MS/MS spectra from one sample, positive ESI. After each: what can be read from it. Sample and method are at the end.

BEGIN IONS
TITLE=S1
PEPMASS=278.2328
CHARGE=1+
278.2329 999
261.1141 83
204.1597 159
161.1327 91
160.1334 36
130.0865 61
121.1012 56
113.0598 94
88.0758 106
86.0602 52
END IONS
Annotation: [M+H]+ of C14H31NO4; a weak lead is 1-butoxy-3-[(3-butoxy-2-hydroxypropyl)amino]propan-2-ol, CCCCOCC(O)CNCC(O)COCCCC or something close to it. (p = 0.50). Retention 332 s.
Chance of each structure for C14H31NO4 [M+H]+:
  1-butoxy-3-[(3-butoxy-2-hydroxypropyl)amino]propan-2-ol, CCCCOCC(O)CNCC(O)COCCCC (27%)
  something else (73%)

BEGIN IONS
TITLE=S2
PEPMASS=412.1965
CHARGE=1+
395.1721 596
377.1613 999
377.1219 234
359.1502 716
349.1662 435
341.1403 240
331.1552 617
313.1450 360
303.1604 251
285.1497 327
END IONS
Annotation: Ion C20H30NO8+, likely [M+NH4]+ of C20H26O8; structure open. Retention 335 s.

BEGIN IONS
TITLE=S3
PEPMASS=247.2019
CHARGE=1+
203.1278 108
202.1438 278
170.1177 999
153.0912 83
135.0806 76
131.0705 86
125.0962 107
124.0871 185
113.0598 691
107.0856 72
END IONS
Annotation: Formula candidates: C12H27N2O3+ 0.33. Neutral losses: C2H7N to 202.1438. Small ions: 131.0705 C6H11O3+, 125.0962 C8H13O+. Retention 338 s.

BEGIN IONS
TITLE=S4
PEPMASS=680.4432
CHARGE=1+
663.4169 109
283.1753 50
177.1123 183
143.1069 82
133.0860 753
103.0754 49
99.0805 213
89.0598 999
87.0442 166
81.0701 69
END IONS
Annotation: [M+NH4]+ of C30H62O15; a weak lead is OCCOCCOCCOCCOCCOCCOCCCCOCCOCCOCCOCCOCCOCCOCCO or something close to it. (p = 0.52). Retention 340 s.
Chance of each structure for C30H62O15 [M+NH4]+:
  CCOCCOCCOCCOCCOCCOCCOCCOCCOCCOCCOCCOCCOCCOCCO (30%)
  OCCOCCOCCOCCOCCOCCOCCCCOCCOCCOCCOCCOCCOCCOCCO (17%)
  something else (53%)

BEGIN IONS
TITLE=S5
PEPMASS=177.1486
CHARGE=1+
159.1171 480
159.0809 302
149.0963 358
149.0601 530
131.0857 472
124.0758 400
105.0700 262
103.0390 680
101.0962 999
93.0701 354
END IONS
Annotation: Ion C9H21O3+, likely [M+H]+ of C9H20O3; structure open. Much of the strong signal is not assigned to this ion. Retention 342 s.

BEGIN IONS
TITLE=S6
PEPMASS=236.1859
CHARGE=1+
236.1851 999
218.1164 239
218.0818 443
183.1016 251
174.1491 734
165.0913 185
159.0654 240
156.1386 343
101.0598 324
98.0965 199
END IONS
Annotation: Tentative composition C11H26NO4+. (p = 0.82). Retention 343 s.

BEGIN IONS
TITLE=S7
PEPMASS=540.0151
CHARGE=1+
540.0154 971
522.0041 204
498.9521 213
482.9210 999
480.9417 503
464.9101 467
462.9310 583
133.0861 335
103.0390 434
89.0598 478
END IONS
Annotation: Neutral losses: H2O to 522.0041, C3H9N to 480.9417. Small ions: 133.0861 C6H13O3+, 103.0390 C4H7O3+, 89.0598 C4H9O2+. Commonly read as 133.0861 (polyethylene glycol unit), 89.0598 (polyethylene glycol unit), though other structures fit. Retention 345 s.

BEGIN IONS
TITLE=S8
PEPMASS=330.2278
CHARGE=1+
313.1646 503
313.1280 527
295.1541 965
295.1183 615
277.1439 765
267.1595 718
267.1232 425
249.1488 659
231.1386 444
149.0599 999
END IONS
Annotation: Tentative composition C17H32NO5+. (p = 0.85). Retention 345 s.

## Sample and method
Source given for the study: environmental samples
MS platform: Q Exactive
Study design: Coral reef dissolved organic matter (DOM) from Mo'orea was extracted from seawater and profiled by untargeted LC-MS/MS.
Setting: coral reef, Mo'orea
Material: seawater DOM (PPL extract)
Method: Q Exactive LC-MS/MS, PPL extract
Dataset: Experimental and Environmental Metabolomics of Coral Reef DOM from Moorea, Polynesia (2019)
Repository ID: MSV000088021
